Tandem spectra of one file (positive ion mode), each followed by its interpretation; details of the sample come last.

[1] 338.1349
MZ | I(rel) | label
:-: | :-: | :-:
66.9556 | 4.4 | 
118.0154 | 4.0 | 
120.0811 | 100.0 | C8H10N+
121.0845 | 11.9 | 
123.8685 | 4.8 | 
132.0808 | 6.5 | C9H10N+
134.0449 | 8.5 | C4H8NO4+
149.1178 | 4.9 | 
149.1238 | 5.1 | 
177.1024 | 11.2 | C10H13N2O+
183.1172 | 4.9 | C14H15+
191.0658 | 10.8 | C6H11N2O5+
205.0968 | 14.5 | C11H13N2O2+
207.1745 | 6.3 | 
238.0809 | 5.5 | 
ID: C15H20N3O6+; most likely C15H19N3O6 as [M+H]+. No structure assigned. (p = 0.71). RT = 40 s.
Structure candidates for C15H19N3O6 [M+H]+, most likely first: Phe-Gly-Asp, NC(Cc1ccccc1)C(=O)NCC(=O)NC(CC(=O)O)C(=O)O 29% | Gly-Phe-Asp, NCC(=O)NC(Cc1ccccc1)C(=O)NC(CC(=O)O)C(=O)O 8% | not listed 63%

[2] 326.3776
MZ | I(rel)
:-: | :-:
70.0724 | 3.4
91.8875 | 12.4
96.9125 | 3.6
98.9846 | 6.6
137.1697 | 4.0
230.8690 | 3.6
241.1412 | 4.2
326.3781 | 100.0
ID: Best ion formula, uncertain: C22H48N+. This scan alone may not settle the call. RT = 350 s

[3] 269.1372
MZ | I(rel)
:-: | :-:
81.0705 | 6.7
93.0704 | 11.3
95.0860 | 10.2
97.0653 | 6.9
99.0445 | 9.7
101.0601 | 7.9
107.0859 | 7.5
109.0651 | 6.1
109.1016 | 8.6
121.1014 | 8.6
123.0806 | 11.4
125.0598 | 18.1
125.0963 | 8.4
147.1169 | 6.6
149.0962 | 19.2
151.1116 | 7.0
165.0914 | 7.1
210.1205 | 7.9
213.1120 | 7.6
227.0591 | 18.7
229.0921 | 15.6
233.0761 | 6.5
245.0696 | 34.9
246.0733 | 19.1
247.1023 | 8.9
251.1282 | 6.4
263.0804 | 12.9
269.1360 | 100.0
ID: Losses from the precursor: H2O to 251.1282, C6H10O4 to 123.0806. By mass alone: 165.0914 C10H13O2+, 151.1116 C10H15O+, 149.0962 C10H13O+, 147.1169 C11H15+, 125.0963 C8H13O+, 125.0598 C7H9O2+, 123.0806 C8H11O+, 121.1014 C9H13+, 109.1016 C8H13+, 109.0651 C7H9O+, 107.0859 C8H11+, 101.0601 C5H9O2+, 99.0445 C5H7O2+, 97.0653 C6H9O+, 95.0860 C7H11+, 93.0704 C7H9+, 81.0705 C6H9+. RT = 182 s

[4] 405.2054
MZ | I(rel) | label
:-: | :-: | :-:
55.0550 | 16.0 | C4H7+
59.0499 | 100.0 | C3H7O+
74.0971 | 10.8 | C4H12N+
76.0222 | 32.3 | C2H6NS+
79.0549 | 9.6 | C6H7+
83.0498 | 10.9 | C5H7O+
86.0970 | 45.7 | C5H12N+
93.0702 | 10.3 | C7H9+
99.0443 | 15.9 | C5H7O2+
101.0602 | 16.9 | C5H9O2+
107.0859 | 31.8 | C8H11+
125.0963 | 12.3 | C8H13O+
132.1021 | 33.7 | C6H14NO2+
135.0806 | 32.3 | C9H11O+
149.0960 | 12.0 | C10H13O+
153.0910 | 25.5 | C9H13O2+
164.9303 | 9.6 | 
171.1015 | 14.3 | C9H15O3+
172.0790 | 32.0 | C8H14NOS+
189.1058 | 28.0 | C8H17N2OS+
210.0946 | 20.8 | C11H16NOS+
228.1055 | 17.0 | C11H18NO2S+
235.1109 | 20.0 | C9H19N2O3S+
323.1791 | 15.9 | C17H27N2O2S+
341.1893 | 32.3 | C17H29N2O3S+
369.1843 | 11.8 | C18H29N2O4S+
387.1943 | 47.5 | 
388.1986 | 13.3 | 
ID: Best ion formula, uncertain: C18H33N2O6S+. (p = 0.53). RT = 205 s

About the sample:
Source: Homo sapiens
MS platform: Q Exactive
Study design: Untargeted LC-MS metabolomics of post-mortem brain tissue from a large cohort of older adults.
This injection: material: brain tissue
Data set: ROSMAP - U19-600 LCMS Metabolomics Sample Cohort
